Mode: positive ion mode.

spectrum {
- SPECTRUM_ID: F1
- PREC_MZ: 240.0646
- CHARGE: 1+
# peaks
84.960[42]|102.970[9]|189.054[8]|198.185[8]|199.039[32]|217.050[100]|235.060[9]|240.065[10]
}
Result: Probably not a sample metabolite as such: calcium adduct ion, CaC8H14N3O3+. tR 5.4 min.

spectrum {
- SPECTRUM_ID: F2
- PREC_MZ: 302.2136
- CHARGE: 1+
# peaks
67.054[11] = C5H7+|69.070[13] = C5H9+|81.070[25] = C6H9+|83.086[17] = C6H11+|95.085[35] = C7H11+|97.101[12] = C7H13+|107.086[10] = C8H11+|109.101[36] = C8H13+|119.086[13] = C9H11+|123.117[15] = C9H15+|
133.101[21] = C10H13+|137.096[10] = C9H13O+|147.117[10] = C11H15+|163.148[12] = C12H19+|165.164[100] = C12H21+|189.164[65] = C14H21+|207.174[23] = C14H23O+|242.248[7] = C15H32NO+
}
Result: Ion formula probably C16H32NO2S+. tR 5.4 min.

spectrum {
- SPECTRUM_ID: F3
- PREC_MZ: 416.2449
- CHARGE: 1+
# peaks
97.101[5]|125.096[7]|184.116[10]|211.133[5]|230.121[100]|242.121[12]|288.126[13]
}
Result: Formula candidates: C21H38NO5S+ 0.90. If right, neutral C21H37NO5S, [M+H]+. Under C21H38NO5S+: fragments: 288.126 C13H22NO4S+, 242.121 C12H20NO2S+, 230.121 C11H20NO2S+, 211.133 C12H19O3+, 184.116 C10H18NS+, 125.096 C8H13O+, 97.101 C7H13+. tR 5.1 min.

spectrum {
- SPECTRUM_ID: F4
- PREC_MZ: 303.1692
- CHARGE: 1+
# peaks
148.076[4] = C9H10NO+|166.086[15] = C9H12NO2+|180.102[6] = C10H14NO2+|243.149[100] = C15H19N2O+|285.159[7] = C17H21N2O2+|303.170[92] = precursor
}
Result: Tentatively CCC1=C(C)C(=O)NC1=Cc1[nH]c(C)c(CCC(=O)O)c1C or a related isomer (C17H22N2O3, [M+H]+). tR 5.1 min.
Ranked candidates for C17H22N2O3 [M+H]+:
CCC1=C(C)C(=O)NC1=Cc1[nH]c(C)c(CCC(=O)O)c1C: 29%
CCC1=C(CC)C(=Cc2[nH]cc(CCC(=O)O)c2C)NC1=O: 5%
CCC1=C(C)C(=O)NC1=Cc1cc(C)c(CCCC(=O)O)[nH]1: 4%
other: 62%

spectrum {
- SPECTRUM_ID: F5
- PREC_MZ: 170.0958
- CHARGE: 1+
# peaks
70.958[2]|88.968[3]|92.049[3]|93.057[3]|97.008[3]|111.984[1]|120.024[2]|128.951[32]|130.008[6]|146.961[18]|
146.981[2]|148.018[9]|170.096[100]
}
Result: Ion formula probably C12H12N+. tR 5.6 min.

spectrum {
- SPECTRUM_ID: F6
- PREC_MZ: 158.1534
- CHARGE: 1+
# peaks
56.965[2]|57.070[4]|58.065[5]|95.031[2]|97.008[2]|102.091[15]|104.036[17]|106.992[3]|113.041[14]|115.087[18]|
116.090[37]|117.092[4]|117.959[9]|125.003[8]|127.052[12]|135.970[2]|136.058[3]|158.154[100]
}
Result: Ion formula probably C9H20NO+. tR 5.6 min.

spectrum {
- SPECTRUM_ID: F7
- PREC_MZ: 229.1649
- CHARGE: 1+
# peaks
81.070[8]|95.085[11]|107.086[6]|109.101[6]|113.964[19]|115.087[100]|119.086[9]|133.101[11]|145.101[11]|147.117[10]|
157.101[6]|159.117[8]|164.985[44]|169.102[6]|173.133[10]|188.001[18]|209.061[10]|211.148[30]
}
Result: The ion at 115.087 would be the monomer if this is a proton-bound dimer. Low-mass fragments fit 115.087 C5H11N2O+. tR 5.7 min.

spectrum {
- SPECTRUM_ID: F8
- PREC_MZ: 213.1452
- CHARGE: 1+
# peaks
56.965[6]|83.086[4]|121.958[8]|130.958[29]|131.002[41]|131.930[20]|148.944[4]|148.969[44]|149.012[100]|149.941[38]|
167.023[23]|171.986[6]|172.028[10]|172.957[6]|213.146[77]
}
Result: Reads as inorganic or metal-containing ion. A better scan would help confirm this. tR 5.1 min.

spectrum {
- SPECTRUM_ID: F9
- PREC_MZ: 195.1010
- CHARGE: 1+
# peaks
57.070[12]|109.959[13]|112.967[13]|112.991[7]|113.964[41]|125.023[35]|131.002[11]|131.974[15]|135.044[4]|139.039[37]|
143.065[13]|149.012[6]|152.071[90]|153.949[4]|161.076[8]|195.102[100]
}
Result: Ion formula probably C11H15O3+. Possibly formed in the source. tR 5.5 min.

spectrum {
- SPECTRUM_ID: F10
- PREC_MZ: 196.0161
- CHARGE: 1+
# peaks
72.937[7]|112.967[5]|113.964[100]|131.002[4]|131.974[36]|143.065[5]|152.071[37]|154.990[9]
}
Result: Probably not a sample metabolite as such: iron adduct ion, FeC6H10N3O+. tR 5.6 min.

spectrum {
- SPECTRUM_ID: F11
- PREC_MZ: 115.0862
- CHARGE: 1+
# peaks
56.050[3] = C3H6N+|58.065[21] = C3H8N+|87.092[13] = C4H11N2+|115.087[100] = precursor
}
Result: [M+H]+ of C5H10N2O; best candidate, uncertain: 1,3-Dimethyl-2-imidazolidinone, CN1CCN(C)C1=O. tR 5.4 min.
Ranked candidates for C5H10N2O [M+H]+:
1,3-Dimethyl-2-imidazolidinone, CN1CCN(C)C1=O: 68%
1-methylpiperazin-2-one, CN1CCNCC1=O: 7%
other: 25%

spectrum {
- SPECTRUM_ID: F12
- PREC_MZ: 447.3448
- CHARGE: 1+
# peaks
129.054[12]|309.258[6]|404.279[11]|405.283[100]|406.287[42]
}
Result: Ion formula probably C28H47O4+. A better scan would help confirm this. Much of the strong signal is not assigned to this ion. tR 5.8 min.

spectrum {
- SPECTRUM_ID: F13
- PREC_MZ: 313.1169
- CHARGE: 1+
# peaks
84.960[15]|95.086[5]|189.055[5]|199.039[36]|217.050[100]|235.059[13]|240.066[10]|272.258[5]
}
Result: Formula candidates: C17H17N2O4+ 0.43. tR 5.6 min.

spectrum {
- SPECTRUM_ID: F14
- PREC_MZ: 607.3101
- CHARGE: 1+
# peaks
150.092[21] = C9H12NO+|166.087[5] = C9H12NO2+|168.102[100] = C9H14NO2+|180.102[4] = C10H14NO2+|229.133[20] = C14H17N2O+|271.143[25]|273.124[16] = C15H17N2O3+|275.176[16] = C16H23N2O2+|277.216[15] = C18H29O2+|289.155[99] = C16H21N2O3+|
293.186[19] = C16H25N2O3+|301.155[4] = C17H21N2O3+
}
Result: Ion formula probably C33H43N4O7+. Likely class: Tetrapyrroles and derivatives. tR 5.2 min.

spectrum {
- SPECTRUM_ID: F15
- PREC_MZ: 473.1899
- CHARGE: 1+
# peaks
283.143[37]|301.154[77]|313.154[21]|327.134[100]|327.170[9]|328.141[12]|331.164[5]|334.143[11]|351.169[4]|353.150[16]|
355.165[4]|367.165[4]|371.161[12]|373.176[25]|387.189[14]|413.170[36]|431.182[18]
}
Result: Neutral losses: C2H4O2 to 413.170, C6H10O4 to 327.134. Formula candidates: C24H29N2O8+ 0.80. Under C24H29N2O8+: fragments: 431.182 C22H27N2O7+, 413.170 C22H25N2O6+, 373.176 C20H25N2O5+, 371.161 C20H23N2O5+, 367.165 C21H23N2O4+, 355.165 C20H23N2O4+, 353.150 C20H21N2O4+, 351.169 C21H23N2O3+, 334.143 C21H20NO3+, 331.164 C18H23N2O4+, 327.170 C19H23N2O3+, 327.134 C18H19N2O4+, 313.154 C18H21N2O3+, 301.154 C17H21N2O3+, 283.143 C17H19N2O2+. tR 5.2 min.

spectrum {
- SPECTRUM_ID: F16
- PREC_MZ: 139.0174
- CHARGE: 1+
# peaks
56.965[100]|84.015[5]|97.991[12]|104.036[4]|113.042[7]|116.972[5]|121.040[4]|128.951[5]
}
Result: Probably not a sample metabolite as such: calcium adduct ion, CaC4H7N2O+. tR 5.4 min.

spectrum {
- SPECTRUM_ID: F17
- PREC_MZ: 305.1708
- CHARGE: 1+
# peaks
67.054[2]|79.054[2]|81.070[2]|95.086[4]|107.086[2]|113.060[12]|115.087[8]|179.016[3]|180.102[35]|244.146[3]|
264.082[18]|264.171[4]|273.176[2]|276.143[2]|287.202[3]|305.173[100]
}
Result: Ion formula probably C16H26NaO4+. This ion alone may not settle the call. tR 5.7 min.

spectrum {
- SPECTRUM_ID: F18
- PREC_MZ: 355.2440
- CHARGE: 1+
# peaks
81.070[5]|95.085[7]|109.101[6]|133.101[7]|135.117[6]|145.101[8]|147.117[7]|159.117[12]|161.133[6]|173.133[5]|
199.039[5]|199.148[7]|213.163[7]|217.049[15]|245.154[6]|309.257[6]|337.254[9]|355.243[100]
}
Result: Low-mass fragments fit 173.133 C13H17+, 161.133 C12H17+, 159.117 C12H15+, 147.117 C11H15+, 145.101 C11H13+, 135.117 C10H15+, 133.101 C10H13+, 109.101 C8H13+, 95.085 C7H11+, 81.070 C6H9+. tR 5.1 min.

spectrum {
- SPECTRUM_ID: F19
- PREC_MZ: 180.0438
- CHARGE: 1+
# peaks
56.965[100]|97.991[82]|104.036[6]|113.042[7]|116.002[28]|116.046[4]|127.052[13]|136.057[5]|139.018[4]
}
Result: Probably not a sample metabolite as such: calcium adduct ion, CaC6H10N3O+. tR 5.1 min.

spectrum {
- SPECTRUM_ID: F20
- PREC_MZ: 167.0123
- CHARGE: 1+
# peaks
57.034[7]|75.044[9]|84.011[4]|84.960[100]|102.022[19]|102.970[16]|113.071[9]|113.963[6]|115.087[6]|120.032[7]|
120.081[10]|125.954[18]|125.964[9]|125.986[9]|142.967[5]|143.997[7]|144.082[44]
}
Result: Probably not a sample metabolite as such: calcium adduct ion, CaC5H7N2O2+. tR 5.5 min.

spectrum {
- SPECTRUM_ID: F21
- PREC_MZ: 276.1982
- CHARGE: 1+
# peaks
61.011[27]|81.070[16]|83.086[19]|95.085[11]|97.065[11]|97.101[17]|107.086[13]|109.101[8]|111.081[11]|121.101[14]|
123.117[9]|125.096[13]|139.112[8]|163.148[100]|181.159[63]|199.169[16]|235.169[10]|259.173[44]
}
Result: Neutral losses: NH3 to 259.173. Formula candidates: C14H30NO2S+ 0.86. If right, neutral C14H29NO2S, [M+H]+. Under C14H30NO2S+: assigned ions: 259.173 C14H27O2S+, 199.169 C12H23O2+, 181.159 C12H21O+, 163.148 C12H19+, 139.112 C9H15O+, 125.096 C8H13O+, 123.117 C9H15+, 121.101 C9H13+, 111.081 C7H11O+, 109.101 C8H13+, 107.086 C8H11+, 97.101 C7H13+, 97.065 C6H9O+, 95.085 C7H11+, 83.086 C6H11+, 81.070 C6H9+, 61.011 C2H5S+. tR 5.1 min.

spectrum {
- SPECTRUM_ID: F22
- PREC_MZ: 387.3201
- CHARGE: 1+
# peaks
70.065[17] = C4H8N+|95.085[5] = C7H11+|97.065[11] = C6H9O+|105.070[7] = C8H9+|109.065[9] = C7H9O+|115.087[100] = C5H11N2O+|116.071[9] = C5H10NO2+|121.065[6] = C8H9O+|145.101[5] = C11H13+|147.080[10] = C10H11O+|
173.096[7] = C12H13O+|199.148[5] = C15H19+|323.236[24]|333.221[6]|351.232[9]|369.242[8]
}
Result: Tentatively 3-hydroxyhexadecanoyl ornithine, CCCCCCCCCCCCCC(O)CC(=O)NC(CCCN)C(=O)O or a related isomer (C21H42N2O4, [M+H]+). tR 5.7 min.
Ranked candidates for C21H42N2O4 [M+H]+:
3-hydroxyhexadecanoyl ornithine, CCCCCCCCCCCCCC(O)CC(=O)NC(CCCN)C(=O)O: 16%
other: 84%

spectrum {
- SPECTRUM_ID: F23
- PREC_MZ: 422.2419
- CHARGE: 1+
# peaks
130.065[100] = C9H8N+|168.102[44] = C9H14NO2+|180.102[21] = C10H14NO2+|275.175[5] = C16H23N2O2+|293.186[10] = C16H25N2O3+|368.258[4]|386.268[4]
}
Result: Likely formula C25H31N3O3 ([M+H]+, ion C25H32N3O3+). tR 5.4 min.

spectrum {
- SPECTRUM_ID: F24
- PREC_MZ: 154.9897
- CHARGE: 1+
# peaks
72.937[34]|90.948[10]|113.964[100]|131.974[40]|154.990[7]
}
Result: Reads as inorganic or metal-containing ion. tR 5.2 min.

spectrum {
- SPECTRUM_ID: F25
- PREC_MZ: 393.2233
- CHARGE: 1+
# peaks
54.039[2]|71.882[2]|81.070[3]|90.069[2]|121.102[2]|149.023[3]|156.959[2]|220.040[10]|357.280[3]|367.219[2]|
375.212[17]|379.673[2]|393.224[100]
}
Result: Ion formula probably C20H34NaO6+. This ion alone may not settle the call. tR 5.1 min.

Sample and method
Source: Hyaena hyaena
Mass spectrometer: Q Exactive
Sample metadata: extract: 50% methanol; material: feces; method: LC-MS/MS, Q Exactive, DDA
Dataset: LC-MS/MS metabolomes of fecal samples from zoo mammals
